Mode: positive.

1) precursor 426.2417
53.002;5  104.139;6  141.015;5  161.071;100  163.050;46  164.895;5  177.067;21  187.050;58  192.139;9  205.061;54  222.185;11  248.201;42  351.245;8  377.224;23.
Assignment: Ion C24H32N3O4+, likely [M+H]+ of C24H31N3O4; structure open. (p = 0.76). Retention 63.1 min.

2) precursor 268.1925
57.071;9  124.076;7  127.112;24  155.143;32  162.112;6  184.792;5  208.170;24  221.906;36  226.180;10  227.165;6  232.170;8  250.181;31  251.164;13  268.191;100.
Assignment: The ion is C15H26NO3+. (p = 1.00). Retention 63.1 min.

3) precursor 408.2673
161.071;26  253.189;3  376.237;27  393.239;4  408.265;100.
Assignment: Ion C25H34N3O2+, likely [M+H]+ of C25H33N3O2; structure open. (p = 0.76). Retention 63.1 min.
Ranked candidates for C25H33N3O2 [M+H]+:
Premarineosin A, COC1=CC(c2ccc[nH]2)=NC12OC(C)CC1CCCCCCCc3ccc([nH]3)C12 0.21
COC1=CC(c2ccc[nH]2)=NC1=Cc1ccc(CCCCCCCCCC(C)=O)[nH]1 0.06
CCCCC1CCCCC(O)Cc2cc1c(C=C1N=C(c3ccc[nH]3)C=C1OC)[nH]2 (in silico) 0.03
not listed 0.70

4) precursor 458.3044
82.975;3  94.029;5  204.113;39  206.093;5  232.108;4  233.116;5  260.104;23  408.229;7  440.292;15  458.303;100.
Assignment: The ion is C26H40N3O4+. A better scan would help confirm this. (p = 0.94). Retention 63.1 min.

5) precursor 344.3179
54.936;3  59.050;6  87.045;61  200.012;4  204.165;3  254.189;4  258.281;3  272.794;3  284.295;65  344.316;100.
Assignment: Ion C20H42NO3+, likely [M+H]+ of C20H41NO3; structure open. (p = 0.88). Retention 63.1 min.
Ranked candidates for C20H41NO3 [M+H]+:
CCCCCCCCCCCCCCN(CCO)CCOC(C)=O (in silico) 0.19
not listed 0.81

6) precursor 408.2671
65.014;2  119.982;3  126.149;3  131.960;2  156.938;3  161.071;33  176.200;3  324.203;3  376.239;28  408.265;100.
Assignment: Ion formula probably C25H34N3O2+. (p = 0.52). Retention 63.1 min.
Ranked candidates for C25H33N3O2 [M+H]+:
CCC(O)CC1CCCCCCc2cc1c(C=C1N=C(c3ccc[nH]3)C=C1OC)[nH]2 0.20
not listed 0.80

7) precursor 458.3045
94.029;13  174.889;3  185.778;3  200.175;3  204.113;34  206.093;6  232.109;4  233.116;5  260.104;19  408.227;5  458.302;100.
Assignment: The ion is C26H40N3O4+. A better scan would help confirm this. (p = 0.95). Retention 63.1 min.

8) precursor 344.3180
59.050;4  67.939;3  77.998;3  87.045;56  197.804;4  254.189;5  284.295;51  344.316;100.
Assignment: Ion C20H42NO3+, likely [M+H]+ of C20H41NO3; structure open. (p = 0.87). Retention 63.1 min.
Ranked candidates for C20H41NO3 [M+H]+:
CCCCCCCCCCCCCCN(CCO)CCOC(C)=O (in silico) 0.19
not listed 0.81

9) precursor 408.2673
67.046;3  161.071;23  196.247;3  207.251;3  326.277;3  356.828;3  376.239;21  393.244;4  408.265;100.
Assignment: Ion formula probably C25H34N3O2+. A better scan would help confirm this. (p = 0.80). Retention 63.2 min.

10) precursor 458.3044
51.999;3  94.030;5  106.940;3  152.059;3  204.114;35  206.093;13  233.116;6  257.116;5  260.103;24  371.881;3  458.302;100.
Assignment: The ion is C26H40N3O4+. A better scan would help confirm this. (p = 0.93). Retention 63.2 min.

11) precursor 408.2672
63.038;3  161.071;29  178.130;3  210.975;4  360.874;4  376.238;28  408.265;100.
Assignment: Ion formula probably C25H34N3O2+. A better scan would help confirm this. (p = 0.80). Retention 63.2 min.

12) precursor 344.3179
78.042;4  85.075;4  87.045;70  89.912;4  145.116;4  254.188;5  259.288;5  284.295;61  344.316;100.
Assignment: Ion C20H42NO3+, likely [M+H]+ of C20H41NO3; structure open. (p = 0.87). Retention 63.2 min.
Ranked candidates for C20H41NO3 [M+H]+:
CCCCCCCCCCCCCCN(CCO)CCOC(C)=O (in silico) 0.19
not listed 0.81

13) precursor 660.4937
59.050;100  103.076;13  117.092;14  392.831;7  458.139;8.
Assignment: Candidate ion formulas, none certain: C43H67NO2P+ 0.08. Fragments with one fitting formula: 117.092 C6H13O2+, 103.076 C5H11O2+, 59.050 C3H7O+. Retention 63.2 min.

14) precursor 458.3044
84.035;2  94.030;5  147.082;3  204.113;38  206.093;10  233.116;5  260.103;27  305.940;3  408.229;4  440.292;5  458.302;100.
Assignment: The ion is C26H40N3O4+. A better scan would help confirm this. (p = 0.90). Retention 63.2 min.

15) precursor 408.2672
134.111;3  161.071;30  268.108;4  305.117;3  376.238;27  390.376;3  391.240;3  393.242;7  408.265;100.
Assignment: Ion formula probably C25H34N3O2+. A better scan would help confirm this. (p = 0.80). Retention 63.2 min.

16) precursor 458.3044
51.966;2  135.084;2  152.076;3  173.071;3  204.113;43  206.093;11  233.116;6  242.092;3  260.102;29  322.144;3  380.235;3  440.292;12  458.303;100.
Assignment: The ion is C26H40N3O4+. A better scan would help confirm this. (p = 0.92). Retention 63.2 min.

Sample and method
Organism or sample type: Streptomyces coelicolor
Instrument: Diones UltiMate 3000
Preparation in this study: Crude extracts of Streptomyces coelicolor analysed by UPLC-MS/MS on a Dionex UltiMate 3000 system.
Data set: Streptomyces data August 2019
Keywords: Streptomyces
